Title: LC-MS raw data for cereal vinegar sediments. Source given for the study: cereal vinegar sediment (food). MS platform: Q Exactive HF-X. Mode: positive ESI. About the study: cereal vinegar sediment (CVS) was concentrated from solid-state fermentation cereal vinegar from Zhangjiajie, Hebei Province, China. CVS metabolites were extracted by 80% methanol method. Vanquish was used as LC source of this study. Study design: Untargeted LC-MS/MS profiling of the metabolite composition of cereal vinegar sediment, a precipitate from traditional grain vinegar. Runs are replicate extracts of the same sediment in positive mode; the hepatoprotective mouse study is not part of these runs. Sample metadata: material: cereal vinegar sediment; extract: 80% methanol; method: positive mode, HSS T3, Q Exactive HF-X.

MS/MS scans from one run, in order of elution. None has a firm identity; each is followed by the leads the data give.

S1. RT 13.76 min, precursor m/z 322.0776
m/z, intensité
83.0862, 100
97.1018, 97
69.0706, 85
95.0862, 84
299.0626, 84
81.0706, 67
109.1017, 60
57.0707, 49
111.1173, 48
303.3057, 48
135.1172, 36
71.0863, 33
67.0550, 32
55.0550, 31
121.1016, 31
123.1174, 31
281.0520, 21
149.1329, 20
Fragments with one fitting formula: 121.1016 C9H13+, 111.1173 C8H15+, 109.1017 C8H13+, 97.1018 C7H13+, 95.0862 C7H11+, 83.0862 C6H11+, 81.0706 C6H9+, 71.0863 C5H11+, 69.0706 C5H9+, 67.0550 C5H7+, 57.0707 C4H9+, 55.0550 C4H7+.

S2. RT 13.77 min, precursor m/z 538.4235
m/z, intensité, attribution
264.2691, 100, C18H34N+
104.1077, 29, C5H14NO+
326.3064, 27, C20H40NO2+
236.2380, 24, C16H30N+
520.5099, 24, 
282.2800, 18, C18H36NO+
312.2910, 17, C19H38NO2+
252.2690, 14, C17H34N+
60.0452, 13, C2H6NO+
95.0862, 11, C7H11+
81.0707, 9, C6H9+
308.2962, 9, 
184.0737, 7, C5H15NO4P+
142.0266, 6, C2H9NO4P+
294.2803, 6, C19H36NO+
284.2958, 6, C18H38NO+
83.0863, 6, C6H11+
57.0707, 6, C4H9+
Likely the lipid LPE O-23:0 (C28H60NO6P, [M+H]+).

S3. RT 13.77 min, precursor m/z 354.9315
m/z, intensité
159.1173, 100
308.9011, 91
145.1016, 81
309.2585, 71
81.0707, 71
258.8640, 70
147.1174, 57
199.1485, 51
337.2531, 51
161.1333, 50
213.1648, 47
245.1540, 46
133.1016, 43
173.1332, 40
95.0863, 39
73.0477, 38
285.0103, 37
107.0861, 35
Fragments with one fitting formula: 147.1174 C11H15+, 145.1016 C11H13+, 133.1016 C10H13+, 107.0861 C8H11+, 95.0863 C7H11+, 81.0707 C6H9+.

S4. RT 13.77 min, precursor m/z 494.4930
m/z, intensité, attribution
494.4943, 100, precursor
322.3476, 19, C22H44N+
242.2487, 14, C15H32NO+
187.0372, 9, 
476.4858, 8, C32H62NO+ loss of H2O
270.2801, 8, C17H36NO+
95.0861, 7, C7H11+
252.2687, 7, 
155.0106, 6, 
340.3583, 6, C22H46NO+
81.0704, 6, C6H9+
109.1019, 5, C8H13+
60.0453, 5, C2H6NO+
83.0860, 4, C6H11+
57.0707, 4, C4H9+
256.2649, 3, C16H34NO+
67.0549, 3, C5H7+
54.9421, 3, 
Likely the lipid Cer 32:0;O2 (C32H65NO3, [M+H-H2O]+).

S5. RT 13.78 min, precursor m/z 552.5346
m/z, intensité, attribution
552.5363, 100, precursor
326.3063, 34, C20H40NO2+
534.5259, 24, C35H68NO2+ loss of H2O
60.0452, 11, C2H6NO+
284.2959, 11, C18H38NO+
308.2954, 10, C20H38NO+
95.0863, 8, C7H11+
266.2846, 8, C18H36N+
81.0706, 8, C6H9+
184.0740, 6, 
109.1018, 5, C8H13+
97.1020, 5, C7H13+
340.3222, 5, C21H42NO2+
83.0864, 5, C6H11+
268.2649, 4, C17H34NO+
262.2534, 4, C18H32N+
69.0707, 4, C5H9+
67.0550, 4, C5H7+
Tentatively the lipid Cer 35:0;O3 (C35H71NO4, [M+H-H2O]+).

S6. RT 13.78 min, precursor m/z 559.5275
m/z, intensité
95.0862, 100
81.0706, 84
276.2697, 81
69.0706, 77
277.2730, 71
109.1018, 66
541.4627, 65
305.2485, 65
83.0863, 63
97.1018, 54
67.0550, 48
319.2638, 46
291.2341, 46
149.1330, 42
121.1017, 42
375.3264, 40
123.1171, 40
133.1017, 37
Fragments with one fitting formula: 149.1330 C11H17+, 133.1017 C10H13+, 123.1171 C9H15+, 121.1017 C9H13+, 109.1018 C8H13+, 97.1018 C7H13+, 95.0862 C7H11+, 83.0863 C6H11+, 81.0706 C6H9+, 69.0706 C5H9+, 67.0550 C5H7+.

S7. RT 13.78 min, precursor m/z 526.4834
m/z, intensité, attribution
341.3058, 100, C21H41O3+
88.0400, 34, C3H6NO2+
155.0105, 29, 
142.0268, 26, 
106.0506, 21, C3H8NO3+
236.2379, 16, C16H30N+
89.0601, 14, 
95.0862, 12, C7H11+
60.0452, 11, C2H6NO+
508.4991, 10, 
133.0860, 10, 
264.2691, 10, C18H34N+
71.0861, 9, C5H11+
81.0705, 9, C6H9+
354.3002, 8, 
57.0707, 7, C4H9+
173.0215, 6, 
85.1019, 6, C6H13+
Ion formula probably C32H64NO4+.

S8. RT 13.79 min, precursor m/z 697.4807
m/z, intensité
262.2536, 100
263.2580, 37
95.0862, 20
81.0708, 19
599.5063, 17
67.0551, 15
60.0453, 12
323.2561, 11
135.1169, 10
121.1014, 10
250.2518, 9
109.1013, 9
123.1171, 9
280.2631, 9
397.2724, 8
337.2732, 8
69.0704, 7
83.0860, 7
Losses from the precursor: H3PO4 to 599.5063. Fragments with one fitting formula: 135.1169 C10H15+, 123.1171 C9H15+, 121.1014 C9H13+, 109.1013 C8H13+, 95.0862 C7H11+, 83.0860 C6H11+, 81.0708 C6H9+, 69.0704 C5H9+, 67.0551 C5H7+.

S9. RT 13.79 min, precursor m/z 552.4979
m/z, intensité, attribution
326.3062, 100, C20H40NO2+
534.5262, 75, 
284.2957, 35, C18H38NO+
60.0452, 34, C2H6NO+
308.2957, 30, C20H38NO+
95.0862, 29, C7H11+
266.2850, 23, C18H36N+
81.0706, 21, C6H9+
83.0863, 17, C6H11+
109.1019, 17, C8H13+
262.2531, 15, 
184.0739, 15, C9H12O4+•
268.2644, 15, C17H34NO+
340.3217, 14, C21H42NO2+
97.1020, 14, C7H13+
67.0550, 12, C5H7+
57.0707, 12, C4H9+
69.0706, 10, C5H9+
Ion formula probably C34H66NO4+.

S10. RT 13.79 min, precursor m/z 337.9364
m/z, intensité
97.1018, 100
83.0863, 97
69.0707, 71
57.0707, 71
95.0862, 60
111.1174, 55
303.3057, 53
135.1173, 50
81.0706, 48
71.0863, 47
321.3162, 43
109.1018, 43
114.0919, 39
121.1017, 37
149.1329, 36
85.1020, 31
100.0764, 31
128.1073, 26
Fragments with one fitting formula: 135.1173 C10H15+, 128.1073 C7H14NO+, 121.1017 C9H13+, 114.0919 C6H12NO+, 111.1174 C8H15+, 109.1018 C8H13+, 100.0764 C5H10NO+, 97.1018 C7H13+, 95.0862 C7H11+, 85.1020 C6H13+, 83.0863 C6H11+, 81.0706 C6H9+, 71.0863 C5H11+, 69.0707 C5H9+, 57.0707 C4H9+.

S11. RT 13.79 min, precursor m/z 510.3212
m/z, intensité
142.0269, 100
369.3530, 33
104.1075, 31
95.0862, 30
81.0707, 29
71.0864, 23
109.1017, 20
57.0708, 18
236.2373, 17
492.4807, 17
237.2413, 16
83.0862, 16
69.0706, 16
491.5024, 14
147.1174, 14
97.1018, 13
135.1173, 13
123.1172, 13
Fragments with one fitting formula: 147.1174 C11H15+, 135.1173 C10H15+, 123.1172 C9H15+, 109.1017 C8H13+, 104.1075 C5H14NO+, 97.1018 C7H13+, 95.0862 C7H11+, 83.0862 C6H11+, 81.0707 C6H9+, 71.0864 C5H11+, 69.0706 C5H9+.

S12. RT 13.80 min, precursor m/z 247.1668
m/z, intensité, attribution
124.0875, 100, 
121.1017, 77, C9H13+
135.1173, 72, C10H15+
149.1330, 46, C11H17+ loss of C5H6O2
95.0862, 41, C7H11+
81.0707, 35, C6H9+
225.0437, 33, 
163.1488, 27, C12H19+ loss of C4H4O2
107.0861, 26, C8H11+
109.1018, 25, C8H13+
206.1909, 25, 
67.0551, 23, C5H7+
93.0706, 22, C7H9+
177.1645, 17, C13H21+ loss of C3H2O2
191.1798, 15, C14H23+ loss of C2O2
123.1175, 13, C9H15+
83.0863, 12, C6H11+
69.0707, 12, C5H9+
Ion formula probably C16H23O2+.

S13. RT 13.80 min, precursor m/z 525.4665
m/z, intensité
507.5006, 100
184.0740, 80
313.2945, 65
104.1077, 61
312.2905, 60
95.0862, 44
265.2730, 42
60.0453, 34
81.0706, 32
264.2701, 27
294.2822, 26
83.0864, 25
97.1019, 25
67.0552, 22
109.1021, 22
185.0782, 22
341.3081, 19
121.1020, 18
Fragments with one fitting formula: 121.1020 C9H13+, 109.1021 C8H13+, 104.1077 C5H14NO+, 97.1019 C7H13+, 95.0862 C7H11+, 83.0864 C6H11+, 81.0706 C6H9+.

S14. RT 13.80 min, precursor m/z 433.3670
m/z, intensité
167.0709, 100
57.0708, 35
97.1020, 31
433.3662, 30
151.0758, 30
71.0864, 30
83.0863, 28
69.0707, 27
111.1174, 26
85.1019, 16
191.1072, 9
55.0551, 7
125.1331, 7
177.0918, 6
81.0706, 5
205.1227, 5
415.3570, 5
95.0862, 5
Fragments with one fitting formula: 125.1331 C9H17+, 111.1174 C8H15+, 97.1020 C7H13+, 95.0862 C7H11+, 85.1019 C6H13+, 83.0863 C6H11+, 81.0706 C6H9+, 71.0864 C5H11+, 69.0707 C5H9+.

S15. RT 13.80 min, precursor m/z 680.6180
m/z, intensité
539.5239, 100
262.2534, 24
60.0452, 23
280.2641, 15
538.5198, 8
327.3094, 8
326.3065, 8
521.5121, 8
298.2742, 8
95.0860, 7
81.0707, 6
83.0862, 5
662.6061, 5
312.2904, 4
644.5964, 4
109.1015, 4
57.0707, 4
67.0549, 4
Ion formula C42H82NO5+; adduct and structure open.

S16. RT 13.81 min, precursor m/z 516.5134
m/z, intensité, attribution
262.2534, 100, C18H32N+
516.5182, 73, precursor
252.2691, 56, C17H34N+
81.0706, 6, C6H9+
95.0861, 6, C7H11+
56.0503, 4, C3H6N+
266.2843, 4, 
262.2213, 4, 
83.0862, 3, 
Likely the lipid Cer 35:1;O2 (C35H69NO3, [M+H-2H2O]+).

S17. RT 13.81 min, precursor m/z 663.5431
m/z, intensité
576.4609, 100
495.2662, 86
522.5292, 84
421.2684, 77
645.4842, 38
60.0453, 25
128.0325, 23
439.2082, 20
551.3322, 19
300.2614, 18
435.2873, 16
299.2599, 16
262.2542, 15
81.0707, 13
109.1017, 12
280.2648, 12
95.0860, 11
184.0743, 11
Ion formula C36H76N2O6P+; adduct and structure open.

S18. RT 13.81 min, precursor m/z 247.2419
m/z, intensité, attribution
247.2429, 100, precursor
124.0875, 65, 
121.1017, 49, C9H13+
135.1173, 48, C10H15+
149.1330, 28, C11H17+ loss of C7H14
95.0862, 26, C7H11+
225.0437, 23, 
81.0707, 22, C6H9+
163.1486, 16, C12H19+ loss of C6H12
109.1017, 16, C8H13+
107.0862, 16, C8H11+
67.0550, 14, C5H7+
206.1910, 14, 
93.0706, 13, C7H9+
177.1646, 12, C13H21+ loss of C5H10
191.1799, 9, C14H23+ loss of C4H8
123.1174, 8, C9H15+
83.0863, 7, C6H11+
Ion formula C18H31+; adduct and structure open.

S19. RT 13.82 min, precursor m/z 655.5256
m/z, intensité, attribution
145.0612, 100, C5H9N2O3+
251.2375, 91, C17H31O+
106.0505, 57, C3H8NO3+
280.2645, 50, C18H34NO+
395.2919, 32, C22H39N2O4+
308.2595, 28, C19H34NO2+
60.0452, 25, C2H6NO+
413.3025, 20, C22H41N2O5+
326.2697, 15, C19H36NO3+
233.2269, 11, C17H29+
97.1018, 9, C7H13+
163.0719, 9, C5H11N2O4+
83.0864, 8, C6H11+
81.0707, 8, C6H9+
312.2546, 7, C18H34NO3+
95.0862, 7, C7H11+
298.2753, 6, C18H36NO2+
69.0707, 6, C5H9+
C37H71N2O7+; most likely C37H70N2O7 as [M+H]+. No structure assigned.
Possible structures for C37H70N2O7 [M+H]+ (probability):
- 0.30 CC(C)CCCCCCCCCCCC(=O)OC(CCCCCCCCCCCC(C)C)CC(=O)NCC(=O)NC(CO)C(=O)O
- 0.03 NAGlySer 15:0/17:0, CCCCCCCCCCCCCCC(=O)OC(CCCCCCCC)CCCCCCCC(=O)NCC(=O)NC(CO)C(=O)O
- 0.67 something else

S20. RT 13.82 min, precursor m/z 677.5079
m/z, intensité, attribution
677.5093, 100, precursor
536.5048, 36, 
590.4773, 30, C34H65NNaO5+ loss of C3H5NO2
435.2844, 27, C22H40N2NaO5+
659.4984, 11, C37H68N2NaO6+ loss of H2O
184.0739, 8, 
128.0324, 8, C3H7NNaO3+
348.2518, 3, C19H35NNaO3+
572.4662, 3, C34H63NNaO4+
417.2732, 3, C22H38N2NaO4+
615.5056, 2, 
544.4717, 2, C33H63NNaO3+
518.4986, 2, 
81.0705, 2, C6H9+
324.2913, 1, C20H38NO2+
83.0863, 1, 
95.0863, 1, 
306.2801, 1, 
Tentatively CC(C)CCCCCCCCCCCC(=O)OC(CCCCCCCCCCCC(C)C)CC(=O)NCC(=O)NC(CO)C(=O)O or a related isomer (C37H70N2O7, [M+Na]+).
Possible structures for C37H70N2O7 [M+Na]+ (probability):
- 0.41 CC(C)CCCCCCCCCCCC(=O)OC(CCCCCCCCCCCC(C)C)CC(=O)NCC(=O)NC(CO)C(=O)O
- 0.07 NAGlySer 15:0/17:0, CCCCCCCCCCCCCCC(=O)OC(CCCCCCCC)CCCCCCCC(=O)NCC(=O)NC(CO)C(=O)O
- 0.04 CCCC(C)CCCCCCCCCC(CC(=O)NCC(=O)NC(CO)C(=O)O)OC(=O)CCCCCCCCCCCC(C)C
- 0.48 something else

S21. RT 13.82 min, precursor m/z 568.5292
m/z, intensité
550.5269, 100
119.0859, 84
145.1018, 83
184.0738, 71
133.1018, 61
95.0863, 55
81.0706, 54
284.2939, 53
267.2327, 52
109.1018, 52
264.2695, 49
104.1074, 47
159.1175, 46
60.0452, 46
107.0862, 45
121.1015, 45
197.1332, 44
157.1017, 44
Fragments with one fitting formula: 159.1175 C12H15+, 157.1017 C12H13+, 145.1018 C11H13+, 133.1018 C10H13+, 121.1015 C9H13+, 119.0859 C9H11+, 109.1018 C8H13+, 107.0862 C8H11+, 104.1074 C5H14NO+, 95.0863 C7H11+, 81.0706 C6H9+, 60.0452 C2H6NO+.

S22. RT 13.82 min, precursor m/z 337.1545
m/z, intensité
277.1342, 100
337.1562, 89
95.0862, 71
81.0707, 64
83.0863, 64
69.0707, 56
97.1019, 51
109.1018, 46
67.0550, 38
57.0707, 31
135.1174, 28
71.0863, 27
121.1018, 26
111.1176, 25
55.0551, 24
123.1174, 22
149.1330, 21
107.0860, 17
Ranked ion formulas (unconfirmed): C20H21N2O3+ (92% of fragment height). The first would be C20H20N2O3 as [M+H]+. Assuming C20H21N2O3+: assigned ions: 277.1342 C18H17N2O+, 135.1174 C10H15+, 123.1174 C9H15+, 121.1018 C9H13+, 111.1176 C8H15+, 109.1018 C8H13+, 107.0860 C8H11+, 97.1019 C7H13+, 95.0862 C7H11+, 83.0863 C6H11+, 81.0707 C6H9+, 71.0863 C5H11+, 69.0707 C5H9+, 67.0550 C5H7+, 57.0707 C4H9+, 55.0551 C4H7+. Losses from the precursor: C2H4O2 to 277.1342.

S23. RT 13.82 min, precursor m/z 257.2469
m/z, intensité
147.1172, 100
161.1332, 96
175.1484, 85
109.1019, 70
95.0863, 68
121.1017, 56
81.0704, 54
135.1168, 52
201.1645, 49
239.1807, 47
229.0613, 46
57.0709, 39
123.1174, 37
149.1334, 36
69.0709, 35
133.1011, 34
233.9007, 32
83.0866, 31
Ion formula probably C16H33O2+.

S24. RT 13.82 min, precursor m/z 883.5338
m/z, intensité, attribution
545.2196, 100, C33H29N4O4+
605.2408, 41, C35H33N4O6+
573.2141, 34, C34H29N4O5+
529.2249, 17, C33H29N4O3+
184.0738, 12, C9H12O4+•
499.2123, 9, 
555.2007, 8, 
517.2228, 5, 
527.2083, 4, 
86.0974, 3, 
Tentatively C=CC1=C(C=O)c2cc3[nH]c(cc4nc(c5c6[nH]c(cc1n2)c(C)c6C(=O)C5C(=O)OC)C(CCC(=O)OCC=C(C)CCCC(C)CCCC(C)CCCC(C)C)C4C)c(C)c3C=C or a related isomer (C55H70N4O6, [M+H]+). Class: Tetrapyrroles and derivatives.
Possible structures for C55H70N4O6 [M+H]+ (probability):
- 0.57 C=CC1=C(C=O)c2cc3[nH]c(cc4nc(c5c6[nH]c(cc1n2)c(C)c6C(=O)C5C(=O)OC)C(CCC(=O)OCC=C(C)CCCC(C)CCCC(C)CCCC(C)C)C4C)c(C)c3C=C
- 0.43 something else

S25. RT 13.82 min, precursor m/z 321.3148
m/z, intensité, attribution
321.3159, 100, precursor
83.0863, 69, C6H11+
97.1019, 68, C7H13+
69.0707, 59, C5H9+
95.0862, 58, C7H11+
81.0706, 47, C6H9+
303.3056, 42, C22H39+ loss of H2O
109.1018, 41, C8H13+
111.1174, 36, C8H15+
57.0707, 34, C4H9+
135.1173, 25, C10H15+
123.1174, 24, C9H15+
121.1017, 22, C9H13+
71.0863, 20, C5H11+
67.0551, 19, C5H7+
55.0551, 19, C4H7+
149.1329, 17, C11H17+
299.0625, 16, 
C22H41O+; most likely C22H42O2 as [M+H-H2O]+. No structure assigned. Class: Fatty Acyls.
